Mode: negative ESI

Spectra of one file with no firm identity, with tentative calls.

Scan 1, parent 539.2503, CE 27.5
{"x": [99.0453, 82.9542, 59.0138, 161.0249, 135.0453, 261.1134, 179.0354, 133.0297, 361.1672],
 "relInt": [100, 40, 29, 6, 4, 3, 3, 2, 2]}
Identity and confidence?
Ion formula probably C27H39O11-.
Assigned peaks: 59.0138 C2H3O2-; 99.0453 C5H7O2-; 135.0453 C8H7O2-; 161.0249 C9H5O3-

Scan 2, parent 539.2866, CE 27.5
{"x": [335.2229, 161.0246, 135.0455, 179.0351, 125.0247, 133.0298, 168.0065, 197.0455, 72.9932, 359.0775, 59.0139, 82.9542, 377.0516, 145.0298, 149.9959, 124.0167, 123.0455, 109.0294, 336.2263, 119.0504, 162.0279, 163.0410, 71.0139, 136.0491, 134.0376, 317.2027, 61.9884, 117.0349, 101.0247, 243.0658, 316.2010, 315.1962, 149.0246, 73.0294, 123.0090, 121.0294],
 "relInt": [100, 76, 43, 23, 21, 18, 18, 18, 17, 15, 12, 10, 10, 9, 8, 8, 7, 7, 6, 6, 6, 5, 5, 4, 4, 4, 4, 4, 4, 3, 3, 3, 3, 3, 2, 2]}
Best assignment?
Ion formula probably C28H43O10-.
Assigned peaks: 59.0139 C2H3O2-; 71.0139 C3H3O2-; 72.9932 C2HO3-; 109.0294 C6H5O2-; 119.0504 C8H7O-; 123.0455 C7H7O2-; 125.0247 C6H5O3-; 133.0298 C8H5O2-; 135.0455 C8H7O2-; 145.0298 C9H5O2-; 161.0246 C9H5O3-; 163.0410 C9H7O3-; 168.0065 C7H4O5-•; 179.0351 C9H7O4-; 197.0455 C9H9O5-; 335.2229 C20H31O4-

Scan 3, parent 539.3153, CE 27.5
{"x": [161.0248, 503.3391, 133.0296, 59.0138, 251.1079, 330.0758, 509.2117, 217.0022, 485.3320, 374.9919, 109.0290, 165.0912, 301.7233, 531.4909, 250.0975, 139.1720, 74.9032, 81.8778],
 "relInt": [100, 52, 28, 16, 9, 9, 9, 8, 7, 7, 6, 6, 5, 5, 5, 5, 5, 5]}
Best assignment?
Precursor loses HCl to 503.3391. Fragments with one fitting formula: 59.0138 C2H3O2-.

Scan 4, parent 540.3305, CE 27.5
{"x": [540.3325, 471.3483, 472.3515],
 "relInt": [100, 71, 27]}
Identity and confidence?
Ion formula probably C25H51NO9P-.

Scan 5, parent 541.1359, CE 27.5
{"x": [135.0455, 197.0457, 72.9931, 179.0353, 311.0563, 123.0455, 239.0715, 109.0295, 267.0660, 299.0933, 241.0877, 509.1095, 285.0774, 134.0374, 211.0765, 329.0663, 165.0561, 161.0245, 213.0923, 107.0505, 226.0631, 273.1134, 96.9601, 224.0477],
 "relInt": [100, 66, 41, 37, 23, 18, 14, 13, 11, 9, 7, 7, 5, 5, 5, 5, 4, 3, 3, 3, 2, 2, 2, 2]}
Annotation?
Ion formula probably C27H25O12-.
Assigned peaks: 72.9931 C2HO3-; 109.0295 C6H5O2-; 123.0455 C7H7O2-; 135.0455 C8H7O2-; 179.0353 C9H7O4-; 197.0457 C9H9O5-; 211.0765 C14H11O2-; 239.0715 C15H11O3-; 241.0877 C15H13O3-; 267.0660 C16H11O4-; 285.0774 C16H13O5-; 299.0933 C17H15O5-; 311.0563 C17H11O6-; 329.0663 C17H13O7-; 509.1095 C26H21O11- (loss of CH4O)

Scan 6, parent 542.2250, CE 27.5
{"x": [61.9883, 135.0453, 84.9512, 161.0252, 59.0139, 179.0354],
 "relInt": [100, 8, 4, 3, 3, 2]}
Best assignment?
Formula candidates: C25H36NO12- 0.79.

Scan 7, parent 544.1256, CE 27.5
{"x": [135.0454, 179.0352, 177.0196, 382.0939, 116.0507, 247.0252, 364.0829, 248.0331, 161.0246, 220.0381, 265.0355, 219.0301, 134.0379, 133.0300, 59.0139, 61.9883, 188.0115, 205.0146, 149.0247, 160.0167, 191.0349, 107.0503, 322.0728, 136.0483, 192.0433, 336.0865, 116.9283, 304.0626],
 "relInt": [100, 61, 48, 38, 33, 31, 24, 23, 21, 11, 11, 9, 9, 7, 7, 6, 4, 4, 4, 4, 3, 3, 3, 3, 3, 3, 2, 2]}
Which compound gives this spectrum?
Formula candidates: C29H22NO10- 0.60. Top candidate: [M-H]- of C29H23NO10. If C29H22NO10-: fragments: 382.0939 C20H16NO7-, 364.0829 C20H14NO6-, 265.0355 C12H9O7-, 247.0252 C12H7O6-, 219.0301 C11H7O5-, 179.0352 C9H7O4-, 177.0196 C9H5O4-, 161.0246 C9H5O3-, 135.0454 C8H7O2-, 133.0300 C8H5O2-, 116.0507 C8H6N-, 59.0139 C2H3O2-.

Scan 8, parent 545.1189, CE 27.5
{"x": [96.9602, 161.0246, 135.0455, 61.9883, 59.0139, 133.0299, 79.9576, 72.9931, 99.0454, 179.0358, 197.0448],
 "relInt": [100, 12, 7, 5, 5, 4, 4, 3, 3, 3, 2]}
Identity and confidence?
Likely inorganic or metal-containing ion.

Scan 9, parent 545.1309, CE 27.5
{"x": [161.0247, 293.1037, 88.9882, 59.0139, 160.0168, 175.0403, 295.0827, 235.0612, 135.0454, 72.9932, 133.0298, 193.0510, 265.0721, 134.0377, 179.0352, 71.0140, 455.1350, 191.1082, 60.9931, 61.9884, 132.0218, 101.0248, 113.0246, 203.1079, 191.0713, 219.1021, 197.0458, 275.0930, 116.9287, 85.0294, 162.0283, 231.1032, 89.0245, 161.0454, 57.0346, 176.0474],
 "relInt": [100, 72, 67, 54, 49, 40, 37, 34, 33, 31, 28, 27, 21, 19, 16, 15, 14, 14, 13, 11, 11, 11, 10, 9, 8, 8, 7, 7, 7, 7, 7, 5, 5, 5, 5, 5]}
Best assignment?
Ion formula probably C26H25O13-.
Assigned peaks: 57.0346 C3H5O-; 59.0139 C2H3O2-; 60.9931 CHO3-; 71.0140 C3H3O2-; 72.9932 C2HO3-; 85.0294 C4H5O2-; 88.9882 C2HO4-; 89.0245 C3H5O3-; 101.0248 C4H5O3-; 113.0246 C5H5O3-; 133.0298 C8H5O2-; 134.0377 C8H6O2-•; 135.0454 C8H7O2-; 161.0247 C9H5O3-; 161.0454 C6H9O5-; 175.0403 C10H7O3-; 179.0352 C9H7O4-; 191.0713 C11H11O3-; 191.1082 C12H15O2-; 193.0510 C10H9O4-; 197.0458 C9H9O5-; 203.1079 C13H15O2-; 219.1021 C13H15O3-; 231.1032 C14H15O3-; 235.0612 C12H11O5-; 265.0721 C13H13O6-; 275.0930 C15H15O5-; 293.1037 C15H17O6-; 295.0827 C14H15O7-; 455.1350 C24H23O9- (loss of C2H2O4)

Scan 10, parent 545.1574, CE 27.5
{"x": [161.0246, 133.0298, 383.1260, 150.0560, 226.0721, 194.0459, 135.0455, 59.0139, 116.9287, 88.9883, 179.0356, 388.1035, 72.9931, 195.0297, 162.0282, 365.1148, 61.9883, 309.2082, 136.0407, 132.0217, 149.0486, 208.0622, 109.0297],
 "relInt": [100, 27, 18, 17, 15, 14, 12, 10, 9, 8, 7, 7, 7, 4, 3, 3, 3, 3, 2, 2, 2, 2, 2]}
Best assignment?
Fragments with one fitting formula: 72.9931 C2HO3-, 59.0139 C2H3O2-. Formula candidates: C29H25N2O9- 0.11.

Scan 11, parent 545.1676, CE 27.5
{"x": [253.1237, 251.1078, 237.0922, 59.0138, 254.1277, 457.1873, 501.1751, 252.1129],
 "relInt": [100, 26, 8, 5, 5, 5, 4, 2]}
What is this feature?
Fragments with one fitting formula: 59.0138 C2H3O2-. Formula candidates: C28H25N4O8- 0.28.

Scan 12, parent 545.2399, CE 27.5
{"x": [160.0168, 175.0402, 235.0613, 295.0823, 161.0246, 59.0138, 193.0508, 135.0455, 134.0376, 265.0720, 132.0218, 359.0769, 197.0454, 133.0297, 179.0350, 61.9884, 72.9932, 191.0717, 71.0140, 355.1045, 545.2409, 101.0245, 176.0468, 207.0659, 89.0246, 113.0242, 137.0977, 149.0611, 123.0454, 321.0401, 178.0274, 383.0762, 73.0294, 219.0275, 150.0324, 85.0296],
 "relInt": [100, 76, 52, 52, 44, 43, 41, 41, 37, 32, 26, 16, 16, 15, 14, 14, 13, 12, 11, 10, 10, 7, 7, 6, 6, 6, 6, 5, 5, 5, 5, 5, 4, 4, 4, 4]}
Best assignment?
Ion formula probably C29H37O10-.
Assigned peaks: 59.0138 C2H3O2-; 71.0140 C3H3O2-; 72.9932 C2HO3-; 73.0294 C3H5O2-; 89.0246 C3H5O3-; 101.0245 C4H5O3-; 113.0242 C5H5O3-; 123.0454 C7H7O2-; 133.0297 C8H5O2-; 134.0376 C8H6O2-•; 135.0455 C8H7O2-; 137.0977 C9H13O-; 149.0611 C9H9O2-; 161.0246 C9H5O3-; 175.0402 C10H7O3-; 179.0350 C9H7O4-; 191.0717 C11H11O3-; 193.0508 C10H9O4-; 197.0454 C9H9O5-; 207.0659 C11H11O4-; 235.0613 C12H11O5-; 265.0720 C13H13O6-; 295.0823 C14H15O7-; 355.1045 C16H19O9-; 359.0769 C18H15O8-; 545.2409 C29H37O10- precursor

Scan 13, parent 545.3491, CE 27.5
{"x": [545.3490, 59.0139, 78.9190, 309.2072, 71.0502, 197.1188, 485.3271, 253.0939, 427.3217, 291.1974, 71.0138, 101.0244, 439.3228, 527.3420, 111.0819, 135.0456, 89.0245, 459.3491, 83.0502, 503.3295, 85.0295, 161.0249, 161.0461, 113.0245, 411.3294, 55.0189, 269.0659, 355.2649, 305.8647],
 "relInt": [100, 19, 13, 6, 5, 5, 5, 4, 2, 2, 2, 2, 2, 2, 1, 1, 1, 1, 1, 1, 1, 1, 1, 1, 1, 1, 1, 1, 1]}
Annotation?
Ion formula probably C32H49O7-.
Assigned peaks: 59.0139 C2H3O2-; 71.0138 C3H3O2-; 71.0502 C4H7O-; 83.0502 C5H7O-; 85.0295 C4H5O2-; 89.0245 C3H5O3-; 101.0244 C4H5O3-; 111.0819 C7H11O-; 113.0245 C5H5O3-; 135.0456 C8H7O2-; 161.0249 C9H5O3-; 161.0461 C6H9O5-; 197.1188 C11H17O3-; 291.1974 C18H27O3-; 309.2072 C18H29O4-; 427.3217 C28H43O3-; 439.3228 C29H43O3-; 459.3491 C29H47O4- (loss of C3H2O3); 485.3271 C30H45O5- (loss of C2H4O2); 545.3490 C32H49O7- precursor

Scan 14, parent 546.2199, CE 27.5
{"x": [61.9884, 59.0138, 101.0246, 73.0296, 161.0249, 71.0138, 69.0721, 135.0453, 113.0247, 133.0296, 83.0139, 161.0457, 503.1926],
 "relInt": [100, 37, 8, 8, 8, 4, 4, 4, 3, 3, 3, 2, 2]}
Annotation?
Ion formula probably C24H36NO13-.
Assigned peaks: 59.0138 C2H3O2-; 71.0138 C3H3O2-; 73.0296 C3H5O2-; 101.0246 C4H5O3-; 161.0249 C9H5O3-

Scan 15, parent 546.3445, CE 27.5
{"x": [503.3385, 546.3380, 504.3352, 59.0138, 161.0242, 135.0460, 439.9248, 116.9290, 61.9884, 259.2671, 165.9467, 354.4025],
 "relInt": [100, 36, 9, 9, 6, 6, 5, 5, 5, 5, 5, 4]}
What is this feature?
Precursor loses HNCO to 503.3385. Fragments with one fitting formula: 59.0138 C2H3O2-. Formula candidates: C31H48NO7- 0.33.

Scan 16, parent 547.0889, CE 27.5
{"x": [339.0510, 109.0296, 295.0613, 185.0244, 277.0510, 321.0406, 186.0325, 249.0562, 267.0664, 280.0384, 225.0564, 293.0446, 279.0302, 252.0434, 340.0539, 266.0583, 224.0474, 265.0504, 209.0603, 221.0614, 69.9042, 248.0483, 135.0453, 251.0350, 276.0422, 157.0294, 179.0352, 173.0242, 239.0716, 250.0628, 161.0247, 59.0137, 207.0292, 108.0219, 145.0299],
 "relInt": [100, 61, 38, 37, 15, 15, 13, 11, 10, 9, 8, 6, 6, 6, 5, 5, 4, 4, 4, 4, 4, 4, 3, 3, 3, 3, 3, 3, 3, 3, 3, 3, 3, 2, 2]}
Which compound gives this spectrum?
Ion formula probably C28H19O12-.
Assigned peaks: 109.0296 C6H5O2-; 186.0325 C11H6O3-•; 225.0564 C14H9O3-; 249.0562 C16H9O3-; 265.0504 C16H9O4-; 267.0664 C16H11O4-; 277.0510 C17H9O4-; 295.0613 C17H11O5-; 339.0510 C18H11O7-
